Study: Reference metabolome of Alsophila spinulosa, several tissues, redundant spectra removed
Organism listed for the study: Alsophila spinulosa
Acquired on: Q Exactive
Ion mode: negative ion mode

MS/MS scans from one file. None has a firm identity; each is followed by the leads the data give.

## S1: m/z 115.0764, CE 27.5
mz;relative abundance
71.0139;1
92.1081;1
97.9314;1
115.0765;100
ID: C6H11O2-; most likely C6H12O2 as [M-H]-. No structure assigned.

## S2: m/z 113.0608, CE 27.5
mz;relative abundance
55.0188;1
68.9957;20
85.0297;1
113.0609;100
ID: Composition C6H9O2-; not identified further.

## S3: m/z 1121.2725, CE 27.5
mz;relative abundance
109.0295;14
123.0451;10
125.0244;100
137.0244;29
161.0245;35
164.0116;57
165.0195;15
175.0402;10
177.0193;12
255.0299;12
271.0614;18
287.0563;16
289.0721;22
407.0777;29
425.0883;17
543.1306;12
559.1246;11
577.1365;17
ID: Fragments with one fitting formula: 125.0244 C6H5O3-, 123.0451 C7H7O2-, 109.0295 C6H5O2-.

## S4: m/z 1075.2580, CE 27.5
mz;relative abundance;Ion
109.0296;17;C6H5O2-
153.0194;13;C7H5O4-
195.0299;10;C9H7O5-
235.0412;9;
237.0562;10;C15H9O3-
263.0350;21;
265.0511;12;C16H9O4-
276.0425;8;
279.0299;12;
291.0304;12;
293.0460;56;C17H9O5-
297.0395;15;
319.0251;100;
337.0360;25;
339.0511;8;C18H11O7-
379.0466;11;C20H11O8-
635.1071;12;
733.1402;13;C36H29O17-
ID: Ion formula probably C48H51O28-. Confidence 0.61.

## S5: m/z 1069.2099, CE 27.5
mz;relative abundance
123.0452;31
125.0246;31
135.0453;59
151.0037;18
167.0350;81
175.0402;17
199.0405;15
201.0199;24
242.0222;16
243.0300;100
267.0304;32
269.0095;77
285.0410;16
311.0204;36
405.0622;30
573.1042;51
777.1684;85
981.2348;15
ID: Fragments with one fitting formula: 125.0246 C6H5O3-, 123.0452 C7H7O2-.

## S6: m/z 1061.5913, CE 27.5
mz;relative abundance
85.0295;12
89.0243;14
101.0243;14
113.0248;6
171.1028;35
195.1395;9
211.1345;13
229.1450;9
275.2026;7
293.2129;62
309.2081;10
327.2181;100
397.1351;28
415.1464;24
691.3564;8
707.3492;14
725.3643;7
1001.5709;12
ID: Mass differences fit C2H4O2 to 1001.5709. Fragments with one fitting formula: 171.1028 C9H15O3-, 113.0248 C5H5O3-, 101.0243 C4H5O3-, 89.0243 C3H5O3-, 85.0295 C4H5O2-.

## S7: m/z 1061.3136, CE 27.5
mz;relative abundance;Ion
109.0296;38;C6H5O2-
133.0296;29;C8H5O2-
134.0376;8;
135.0453;31;C8H7O2-
152.0118;13;C7H4O4-•
153.0195;74;C7H5O4-
161.0247;91;C9H5O3-
175.0402;9;C10H7O3-
177.0554;7;C10H9O3-
179.0353;20;C9H7O4-
195.0302;60;C9H7O5-
203.0355;40;C11H7O4-
225.0407;7;C10H9O6-
255.0513;29;C11H11O7-
275.0931;14;C15H15O5-
417.0838;19;C20H17O10-
477.1047;54;C22H21O12-
575.1418;100;
ID: Ion formula probably C49H57O26-. Confidence 0.83.

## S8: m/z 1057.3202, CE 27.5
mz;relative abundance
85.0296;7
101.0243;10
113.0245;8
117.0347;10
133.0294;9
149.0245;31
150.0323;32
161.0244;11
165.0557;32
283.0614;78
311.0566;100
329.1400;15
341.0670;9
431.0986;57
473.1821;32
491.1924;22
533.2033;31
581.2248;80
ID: Fragments with one fitting formula: 113.0245 C5H5O3-, 101.0243 C4H5O3-, 85.0296 C4H5O2-.

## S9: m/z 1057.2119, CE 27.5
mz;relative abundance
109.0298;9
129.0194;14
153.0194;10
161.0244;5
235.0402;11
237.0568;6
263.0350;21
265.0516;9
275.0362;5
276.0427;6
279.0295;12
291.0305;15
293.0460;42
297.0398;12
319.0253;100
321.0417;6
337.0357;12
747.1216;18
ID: Fragments with one fitting formula: 129.0194 C5H5O4-, 109.0298 C6H5O2-.

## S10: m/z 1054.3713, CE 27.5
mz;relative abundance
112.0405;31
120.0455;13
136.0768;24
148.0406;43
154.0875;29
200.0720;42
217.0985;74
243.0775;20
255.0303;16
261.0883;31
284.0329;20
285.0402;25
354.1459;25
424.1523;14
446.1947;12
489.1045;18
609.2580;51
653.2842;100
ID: Fragments with one fitting formula: 154.0875 C8H12NO2-, 136.0768 C8H10NO-, 112.0405 C5H6NO2-.

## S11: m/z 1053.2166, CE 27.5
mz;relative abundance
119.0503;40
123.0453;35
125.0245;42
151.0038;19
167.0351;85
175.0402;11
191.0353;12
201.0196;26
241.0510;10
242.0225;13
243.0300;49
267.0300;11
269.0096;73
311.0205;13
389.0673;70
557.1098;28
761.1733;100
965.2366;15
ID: Fragments with one fitting formula: 125.0245 C6H5O3-, 123.0453 C7H7O2-.

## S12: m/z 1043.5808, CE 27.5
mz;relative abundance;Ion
89.0244;34;C3H5O3-
101.0244;27;C4H5O3-
113.0246;17;C5H5O3-
153.0923;22;C9H13O2-
171.1029;34;C9H15O3-
209.1187;96;C12H17O3-
277.2176;64;C18H29O2-
289.1820;24;C18H25O3-
291.1971;30;C18H27O3-
293.2119;32;C18H29O3-
307.1920;100;C18H27O4-
325.2030;34;C18H29O5-
397.1356;42;C15H25O12-
415.1478;16;
687.3284;21;C26H55O20-
705.3361;33;C33H53O16-
965.5487;77;C51H81O17- (loss of C2H6O3)
983.5535;24;
ID: Ion formula probably C53H87O20-. Confidence 0.63.

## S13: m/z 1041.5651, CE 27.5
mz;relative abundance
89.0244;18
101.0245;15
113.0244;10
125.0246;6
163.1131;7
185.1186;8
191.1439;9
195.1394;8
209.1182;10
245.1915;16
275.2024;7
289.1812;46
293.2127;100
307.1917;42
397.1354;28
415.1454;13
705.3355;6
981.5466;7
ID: Fragments with one fitting formula: 163.1131 C11H15O-, 125.0246 C6H5O3-, 113.0244 C5H5O3-, 101.0245 C4H5O3-, 89.0244 C3H5O3-.

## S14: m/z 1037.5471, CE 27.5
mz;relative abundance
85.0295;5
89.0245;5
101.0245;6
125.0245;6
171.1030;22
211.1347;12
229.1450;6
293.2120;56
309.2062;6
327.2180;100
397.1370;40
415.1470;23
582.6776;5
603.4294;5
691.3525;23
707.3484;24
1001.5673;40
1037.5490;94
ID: Fragments with one fitting formula: 171.1030 C9H15O3-, 125.0245 C6H5O3-, 101.0245 C4H5O3-, 89.0245 C3H5O3-, 85.0295 C4H5O2-.

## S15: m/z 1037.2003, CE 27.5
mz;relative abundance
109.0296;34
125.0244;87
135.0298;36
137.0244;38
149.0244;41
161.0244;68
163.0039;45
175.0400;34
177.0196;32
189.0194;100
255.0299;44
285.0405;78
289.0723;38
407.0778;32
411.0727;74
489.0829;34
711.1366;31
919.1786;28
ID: Fragments with one fitting formula: 125.0244 C6H5O3-, 109.0296 C6H5O2-.

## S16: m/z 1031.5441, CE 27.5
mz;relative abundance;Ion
89.0245;15;C3H5O3-
101.0242;12;C4H5O3-
153.0924;16;C9H13O2-
171.1023;34;C9H15O3-
185.1191;7;C10H17O3-
197.1180;7;C11H17O3-
209.1187;100;C12H17O3-
245.1902;6;
289.1801;26;C18H25O3-
307.1921;86;C18H27O4-
325.2021;38;C18H29O5-
397.1353;19;C15H25O12-
415.1459;6;C15H27O13-
687.3253;13;C33H51O15-
705.3331;23;C33H53O16-
859.4297;7;
995.5165;18;
1013.5235;13;
ID: Ion formula probably C51H83O21-. Confidence 0.78.

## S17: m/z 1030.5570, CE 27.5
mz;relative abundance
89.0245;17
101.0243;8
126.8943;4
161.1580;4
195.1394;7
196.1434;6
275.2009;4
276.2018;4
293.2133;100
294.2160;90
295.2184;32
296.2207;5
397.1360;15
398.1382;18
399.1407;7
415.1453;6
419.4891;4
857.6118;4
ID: Fragments with one fitting formula: 101.0243 C4H5O3-, 89.0245 C3H5O3-.

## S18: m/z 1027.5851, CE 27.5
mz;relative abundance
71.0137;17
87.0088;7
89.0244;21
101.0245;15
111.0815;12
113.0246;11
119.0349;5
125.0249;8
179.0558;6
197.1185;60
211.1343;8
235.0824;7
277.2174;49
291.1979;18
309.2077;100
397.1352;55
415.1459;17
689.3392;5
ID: Fragments with one fitting formula: 125.0249 C6H5O3-, 113.0246 C5H5O3-, 111.0815 C7H11O-, 101.0245 C4H5O3-, 89.0244 C3H5O3-, 87.0088 C3H3O3-, 71.0137 C3H3O2-.

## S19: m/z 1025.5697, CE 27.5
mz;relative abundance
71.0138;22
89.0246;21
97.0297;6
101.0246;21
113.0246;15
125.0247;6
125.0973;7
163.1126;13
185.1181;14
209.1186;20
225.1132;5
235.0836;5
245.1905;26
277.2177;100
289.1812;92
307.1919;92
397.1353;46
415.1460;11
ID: Fragments with one fitting formula: 163.1126 C11H15O-, 125.0973 C8H13O-, 125.0247 C6H5O3-, 113.0246 C5H5O3-, 101.0246 C4H5O3-, 97.0297 C5H5O2-, 89.0246 C3H5O3-, 71.0138 C3H3O2-.

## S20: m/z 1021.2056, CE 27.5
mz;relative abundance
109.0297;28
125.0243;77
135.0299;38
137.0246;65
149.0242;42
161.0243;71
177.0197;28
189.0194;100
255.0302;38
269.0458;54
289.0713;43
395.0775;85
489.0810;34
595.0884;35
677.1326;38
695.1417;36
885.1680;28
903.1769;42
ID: Fragments with one fitting formula: 149.0242 C8H5O3-, 125.0243 C6H5O3-, 109.0297 C6H5O2-.

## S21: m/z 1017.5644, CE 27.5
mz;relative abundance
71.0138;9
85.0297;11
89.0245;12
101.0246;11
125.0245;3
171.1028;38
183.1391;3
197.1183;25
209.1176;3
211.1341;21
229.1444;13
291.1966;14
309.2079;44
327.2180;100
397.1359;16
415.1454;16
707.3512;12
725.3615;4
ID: Fragments with one fitting formula: 171.1028 C9H15O3-, 101.0246 C4H5O3-, 89.0245 C3H5O3-, 85.0297 C4H5O2-, 71.0138 C3H3O2-.

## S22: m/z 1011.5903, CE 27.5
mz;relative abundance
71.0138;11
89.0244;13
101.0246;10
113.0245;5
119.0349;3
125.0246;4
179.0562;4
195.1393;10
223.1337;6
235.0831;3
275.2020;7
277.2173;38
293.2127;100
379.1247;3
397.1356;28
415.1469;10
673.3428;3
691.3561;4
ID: Fragments with one fitting formula: 101.0246 C4H5O3-, 89.0244 C3H5O3-, 71.0138 C3H3O2-.

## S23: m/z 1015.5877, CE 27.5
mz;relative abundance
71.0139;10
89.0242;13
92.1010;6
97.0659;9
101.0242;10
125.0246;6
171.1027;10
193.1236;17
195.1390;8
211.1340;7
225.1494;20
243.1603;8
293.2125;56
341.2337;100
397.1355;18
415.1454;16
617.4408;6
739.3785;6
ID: Fragments with one fitting formula: 171.1027 C9H15O3-, 125.0246 C6H5O3-, 101.0242 C4H5O3-, 97.0659 C6H9O-, 89.0242 C3H5O3-, 71.0139 C3H3O2-.

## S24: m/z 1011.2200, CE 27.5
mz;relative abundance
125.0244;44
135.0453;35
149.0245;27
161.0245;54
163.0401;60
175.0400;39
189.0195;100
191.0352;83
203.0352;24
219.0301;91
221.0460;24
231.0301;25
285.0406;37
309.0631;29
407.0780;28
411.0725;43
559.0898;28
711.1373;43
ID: Fragments with one fitting formula: 125.0244 C6H5O3-.

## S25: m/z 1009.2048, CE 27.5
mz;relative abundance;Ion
125.0244;65;C6H5O3-
135.0453;40;C8H7O2-
151.0401;36;C8H7O3-
161.0244;100;C9H5O3-
163.0401;75;C9H7O3-
175.0401;47;C10H7O3-
189.0196;48;
191.0353;83;C10H7O4-
205.0144;46;
219.0302;96;C11H7O5-
247.0246;39;C12H7O6-
255.0301;38;
285.0410;53;C15H9O6-
407.0780;50;C22H15O8-
411.0735;39;C21H15O9-
559.0900;42;C29H19O12-
693.1277;38;C37H25O14-
711.1355;61;C37H27O15-
ID: Ion formula probably C50H41O23-. Confidence 0.85.

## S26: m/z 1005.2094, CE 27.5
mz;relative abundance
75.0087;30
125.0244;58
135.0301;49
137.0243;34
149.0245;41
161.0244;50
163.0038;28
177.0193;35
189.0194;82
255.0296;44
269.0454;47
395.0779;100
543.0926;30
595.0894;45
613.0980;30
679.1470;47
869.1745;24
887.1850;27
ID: Fragments with one fitting formula: 125.0244 C6H5O3-, 75.0087 C2H3O3-.

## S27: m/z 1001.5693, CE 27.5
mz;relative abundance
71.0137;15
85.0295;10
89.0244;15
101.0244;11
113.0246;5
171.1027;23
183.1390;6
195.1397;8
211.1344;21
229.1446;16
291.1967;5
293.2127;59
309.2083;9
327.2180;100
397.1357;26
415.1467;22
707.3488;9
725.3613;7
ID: Fragments with one fitting formula: 171.1027 C9H15O3-, 113.0246 C5H5O3-, 101.0244 C4H5O3-, 89.0244 C3H5O3-, 85.0295 C4H5O2-, 71.0137 C3H3O2-.
